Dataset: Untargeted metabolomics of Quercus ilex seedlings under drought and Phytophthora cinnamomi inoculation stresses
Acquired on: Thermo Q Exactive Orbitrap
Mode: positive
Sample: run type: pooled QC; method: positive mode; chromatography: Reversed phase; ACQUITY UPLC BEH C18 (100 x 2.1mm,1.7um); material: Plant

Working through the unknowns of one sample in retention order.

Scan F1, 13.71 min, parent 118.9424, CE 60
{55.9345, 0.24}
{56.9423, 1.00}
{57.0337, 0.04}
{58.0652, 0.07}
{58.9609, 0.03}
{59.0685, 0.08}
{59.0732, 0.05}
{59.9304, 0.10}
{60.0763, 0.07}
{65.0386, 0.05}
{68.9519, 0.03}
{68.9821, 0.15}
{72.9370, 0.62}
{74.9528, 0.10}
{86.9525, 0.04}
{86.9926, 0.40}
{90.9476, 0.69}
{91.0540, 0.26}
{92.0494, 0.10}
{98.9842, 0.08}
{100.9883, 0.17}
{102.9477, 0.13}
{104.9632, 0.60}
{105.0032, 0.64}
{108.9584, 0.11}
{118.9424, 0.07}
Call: Likely inorganic or metal-containing ion. The spectrum may be mixed.

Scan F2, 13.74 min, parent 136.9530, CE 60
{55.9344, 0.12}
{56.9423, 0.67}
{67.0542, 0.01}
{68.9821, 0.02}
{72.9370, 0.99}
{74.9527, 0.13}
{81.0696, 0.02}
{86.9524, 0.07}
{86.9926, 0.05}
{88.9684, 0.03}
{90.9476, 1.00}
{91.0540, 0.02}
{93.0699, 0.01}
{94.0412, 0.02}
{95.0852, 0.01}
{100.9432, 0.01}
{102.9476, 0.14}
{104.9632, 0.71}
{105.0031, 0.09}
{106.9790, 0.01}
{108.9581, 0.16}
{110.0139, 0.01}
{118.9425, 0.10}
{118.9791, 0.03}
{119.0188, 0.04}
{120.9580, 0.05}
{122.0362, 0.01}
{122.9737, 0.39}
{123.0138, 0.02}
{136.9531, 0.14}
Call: Likely inorganic or metal-containing ion. The spectrum may be mixed.

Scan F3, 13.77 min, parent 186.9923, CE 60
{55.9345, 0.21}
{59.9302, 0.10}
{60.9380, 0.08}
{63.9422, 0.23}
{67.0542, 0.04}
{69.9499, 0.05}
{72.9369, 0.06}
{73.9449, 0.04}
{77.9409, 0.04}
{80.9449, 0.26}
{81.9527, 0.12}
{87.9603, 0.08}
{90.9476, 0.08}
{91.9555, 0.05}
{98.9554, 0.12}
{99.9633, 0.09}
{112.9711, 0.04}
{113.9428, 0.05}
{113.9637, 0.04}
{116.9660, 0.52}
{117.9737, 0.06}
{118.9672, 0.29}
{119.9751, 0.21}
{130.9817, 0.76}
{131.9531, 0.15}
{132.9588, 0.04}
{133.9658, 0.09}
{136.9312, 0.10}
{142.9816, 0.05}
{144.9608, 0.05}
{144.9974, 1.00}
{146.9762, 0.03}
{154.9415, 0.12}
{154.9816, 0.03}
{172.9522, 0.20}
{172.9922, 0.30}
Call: Likely inorganic or metal-containing ion. The spectrum may be mixed.

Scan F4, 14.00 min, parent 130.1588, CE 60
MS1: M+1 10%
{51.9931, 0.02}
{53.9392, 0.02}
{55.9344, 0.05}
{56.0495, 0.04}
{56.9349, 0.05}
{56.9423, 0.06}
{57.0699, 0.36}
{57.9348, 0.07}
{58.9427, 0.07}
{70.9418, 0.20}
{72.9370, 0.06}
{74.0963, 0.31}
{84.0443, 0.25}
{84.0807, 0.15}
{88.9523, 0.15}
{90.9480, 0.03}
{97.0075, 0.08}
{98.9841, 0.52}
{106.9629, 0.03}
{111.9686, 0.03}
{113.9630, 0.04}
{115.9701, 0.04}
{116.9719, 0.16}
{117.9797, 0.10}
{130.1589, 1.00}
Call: Best ion formula, uncertain: C8H20N+.

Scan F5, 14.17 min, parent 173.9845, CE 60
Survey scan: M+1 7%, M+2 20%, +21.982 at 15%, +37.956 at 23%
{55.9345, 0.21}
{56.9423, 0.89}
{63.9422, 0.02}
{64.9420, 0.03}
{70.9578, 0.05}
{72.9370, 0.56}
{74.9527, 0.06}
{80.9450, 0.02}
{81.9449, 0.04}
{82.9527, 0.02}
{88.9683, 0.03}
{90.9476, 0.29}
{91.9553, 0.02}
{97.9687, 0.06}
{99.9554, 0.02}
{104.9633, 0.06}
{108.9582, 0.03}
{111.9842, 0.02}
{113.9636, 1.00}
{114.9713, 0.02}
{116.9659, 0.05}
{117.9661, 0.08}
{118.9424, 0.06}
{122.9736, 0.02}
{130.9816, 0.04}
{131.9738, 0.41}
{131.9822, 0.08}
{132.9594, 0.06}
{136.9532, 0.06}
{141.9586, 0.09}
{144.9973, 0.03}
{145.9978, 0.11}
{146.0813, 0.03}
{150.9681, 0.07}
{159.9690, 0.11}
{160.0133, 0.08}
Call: Likely inorganic or metal-containing ion.

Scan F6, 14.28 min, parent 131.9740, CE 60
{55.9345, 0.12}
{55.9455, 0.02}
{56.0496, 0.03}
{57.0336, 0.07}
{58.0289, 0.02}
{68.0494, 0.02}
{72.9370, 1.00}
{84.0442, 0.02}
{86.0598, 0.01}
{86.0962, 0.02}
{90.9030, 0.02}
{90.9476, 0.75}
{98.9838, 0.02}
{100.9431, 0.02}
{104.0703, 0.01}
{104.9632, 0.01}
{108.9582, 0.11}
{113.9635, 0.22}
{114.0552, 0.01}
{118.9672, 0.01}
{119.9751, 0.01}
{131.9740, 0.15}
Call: Unassigned. The spectrum may be mixed.

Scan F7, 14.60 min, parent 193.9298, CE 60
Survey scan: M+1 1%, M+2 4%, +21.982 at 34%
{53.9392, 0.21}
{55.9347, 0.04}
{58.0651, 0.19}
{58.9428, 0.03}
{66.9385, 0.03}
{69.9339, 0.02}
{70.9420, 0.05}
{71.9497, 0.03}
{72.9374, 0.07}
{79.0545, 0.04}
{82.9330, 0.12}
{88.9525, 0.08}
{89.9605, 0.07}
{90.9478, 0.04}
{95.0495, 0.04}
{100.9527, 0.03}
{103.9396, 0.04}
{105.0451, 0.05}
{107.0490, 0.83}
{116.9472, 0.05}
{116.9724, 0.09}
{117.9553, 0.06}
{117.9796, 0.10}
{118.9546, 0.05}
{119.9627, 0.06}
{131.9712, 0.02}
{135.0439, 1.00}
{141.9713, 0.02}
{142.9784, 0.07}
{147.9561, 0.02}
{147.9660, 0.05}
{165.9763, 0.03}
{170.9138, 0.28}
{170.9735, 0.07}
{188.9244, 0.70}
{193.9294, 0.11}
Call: Likely inorganic or metal-containing ion.

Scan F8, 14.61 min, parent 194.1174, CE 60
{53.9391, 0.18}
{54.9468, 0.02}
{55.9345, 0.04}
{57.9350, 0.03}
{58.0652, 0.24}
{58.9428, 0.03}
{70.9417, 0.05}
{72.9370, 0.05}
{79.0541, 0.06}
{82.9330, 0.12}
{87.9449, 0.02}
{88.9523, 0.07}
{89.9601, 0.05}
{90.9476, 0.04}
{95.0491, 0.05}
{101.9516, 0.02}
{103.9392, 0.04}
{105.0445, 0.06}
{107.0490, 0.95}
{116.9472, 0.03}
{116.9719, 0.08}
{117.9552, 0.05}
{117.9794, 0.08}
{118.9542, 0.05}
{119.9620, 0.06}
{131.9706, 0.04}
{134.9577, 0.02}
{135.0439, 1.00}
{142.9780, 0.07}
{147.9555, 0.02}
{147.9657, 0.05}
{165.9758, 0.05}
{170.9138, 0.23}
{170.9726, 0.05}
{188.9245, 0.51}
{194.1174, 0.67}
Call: Likely formula C11H15NO2 ([M+H]+, ion C11H16NO2+). The spectrum may be mixed.
Peak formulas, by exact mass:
- m/z 58.0652 C3H8N+
- m/z 79.0541 C6H7+
- m/z 95.0491 C6H7O+ (C5H9NO lost)
- m/z 107.0490 C7H7O+ (C4H9NO lost)
- m/z 135.0439 C8H7O2+ (C3H9N lost)
- m/z 194.1174 C11H16NO2+ (precursor)

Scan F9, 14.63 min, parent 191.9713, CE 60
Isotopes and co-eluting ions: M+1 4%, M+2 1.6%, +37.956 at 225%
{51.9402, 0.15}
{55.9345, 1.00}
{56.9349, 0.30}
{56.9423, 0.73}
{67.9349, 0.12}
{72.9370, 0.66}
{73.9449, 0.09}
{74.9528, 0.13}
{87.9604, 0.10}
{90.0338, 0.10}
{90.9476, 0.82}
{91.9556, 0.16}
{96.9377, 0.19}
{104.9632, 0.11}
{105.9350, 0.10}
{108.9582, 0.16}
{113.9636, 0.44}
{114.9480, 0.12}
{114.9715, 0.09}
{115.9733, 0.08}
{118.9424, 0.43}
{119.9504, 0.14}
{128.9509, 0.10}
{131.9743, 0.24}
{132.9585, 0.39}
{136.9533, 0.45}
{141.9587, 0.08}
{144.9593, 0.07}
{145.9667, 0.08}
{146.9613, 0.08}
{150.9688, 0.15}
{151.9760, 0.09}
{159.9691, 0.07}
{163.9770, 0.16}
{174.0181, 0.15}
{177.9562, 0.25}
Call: Likely inorganic or metal-containing ion.

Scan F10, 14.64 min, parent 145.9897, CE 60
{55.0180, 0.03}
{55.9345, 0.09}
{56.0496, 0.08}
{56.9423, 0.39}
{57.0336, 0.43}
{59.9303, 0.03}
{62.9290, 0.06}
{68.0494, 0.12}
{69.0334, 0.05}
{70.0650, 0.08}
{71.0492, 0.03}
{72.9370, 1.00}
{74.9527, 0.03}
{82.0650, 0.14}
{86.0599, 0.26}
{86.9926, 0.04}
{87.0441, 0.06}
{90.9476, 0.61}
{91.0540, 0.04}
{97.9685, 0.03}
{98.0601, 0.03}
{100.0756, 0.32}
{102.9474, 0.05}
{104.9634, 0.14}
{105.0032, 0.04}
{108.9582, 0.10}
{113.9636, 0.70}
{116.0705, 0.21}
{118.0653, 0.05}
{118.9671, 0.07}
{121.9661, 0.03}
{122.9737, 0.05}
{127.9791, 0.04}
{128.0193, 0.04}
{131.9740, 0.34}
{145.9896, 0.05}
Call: Probably not a sample metabolite as such: iron adduct ion, FeC3H8NO2+. The spectrum may be mixed.

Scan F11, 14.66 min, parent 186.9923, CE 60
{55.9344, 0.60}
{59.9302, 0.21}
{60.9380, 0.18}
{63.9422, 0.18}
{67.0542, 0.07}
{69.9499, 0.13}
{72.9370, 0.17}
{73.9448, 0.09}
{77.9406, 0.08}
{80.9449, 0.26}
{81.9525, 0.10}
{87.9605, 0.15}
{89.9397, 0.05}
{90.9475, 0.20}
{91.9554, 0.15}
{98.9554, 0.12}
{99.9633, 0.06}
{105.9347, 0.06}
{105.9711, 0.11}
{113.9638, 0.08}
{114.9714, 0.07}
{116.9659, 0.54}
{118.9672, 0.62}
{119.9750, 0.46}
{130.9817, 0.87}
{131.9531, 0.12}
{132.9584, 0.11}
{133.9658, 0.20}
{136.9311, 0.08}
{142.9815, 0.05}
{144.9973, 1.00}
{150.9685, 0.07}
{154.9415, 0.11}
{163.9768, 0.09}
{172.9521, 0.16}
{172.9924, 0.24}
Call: Likely inorganic or metal-containing ion. The spectrum may be mixed.

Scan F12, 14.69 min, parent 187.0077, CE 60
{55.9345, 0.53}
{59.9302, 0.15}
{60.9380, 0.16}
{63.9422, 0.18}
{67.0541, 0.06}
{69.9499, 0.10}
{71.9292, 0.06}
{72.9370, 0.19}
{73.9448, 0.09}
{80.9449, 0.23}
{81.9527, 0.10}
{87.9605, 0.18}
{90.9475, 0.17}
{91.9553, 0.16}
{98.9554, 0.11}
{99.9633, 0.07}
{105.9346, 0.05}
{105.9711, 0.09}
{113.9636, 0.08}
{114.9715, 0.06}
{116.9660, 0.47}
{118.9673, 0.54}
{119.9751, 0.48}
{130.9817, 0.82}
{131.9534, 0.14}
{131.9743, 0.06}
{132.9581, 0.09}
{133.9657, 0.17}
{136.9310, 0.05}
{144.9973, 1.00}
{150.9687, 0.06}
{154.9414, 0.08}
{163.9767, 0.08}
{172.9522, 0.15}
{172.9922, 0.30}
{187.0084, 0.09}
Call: Likely inorganic or metal-containing ion. The spectrum may be mixed.

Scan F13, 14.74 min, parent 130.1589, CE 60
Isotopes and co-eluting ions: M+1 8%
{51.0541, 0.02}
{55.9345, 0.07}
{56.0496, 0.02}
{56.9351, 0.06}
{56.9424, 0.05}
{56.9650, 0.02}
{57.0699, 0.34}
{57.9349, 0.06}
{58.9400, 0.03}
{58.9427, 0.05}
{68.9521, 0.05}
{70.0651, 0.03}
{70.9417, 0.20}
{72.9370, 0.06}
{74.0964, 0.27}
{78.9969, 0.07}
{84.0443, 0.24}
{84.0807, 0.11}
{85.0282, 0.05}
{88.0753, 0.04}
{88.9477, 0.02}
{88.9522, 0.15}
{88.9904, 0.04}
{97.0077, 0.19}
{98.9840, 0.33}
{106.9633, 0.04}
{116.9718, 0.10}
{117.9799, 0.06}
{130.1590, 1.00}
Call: Composition C8H20N+; not identified further.

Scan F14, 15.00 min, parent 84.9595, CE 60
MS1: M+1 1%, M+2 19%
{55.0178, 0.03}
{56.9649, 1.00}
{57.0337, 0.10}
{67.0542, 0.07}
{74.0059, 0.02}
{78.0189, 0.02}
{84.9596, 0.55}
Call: Likely inorganic or metal-containing ion.
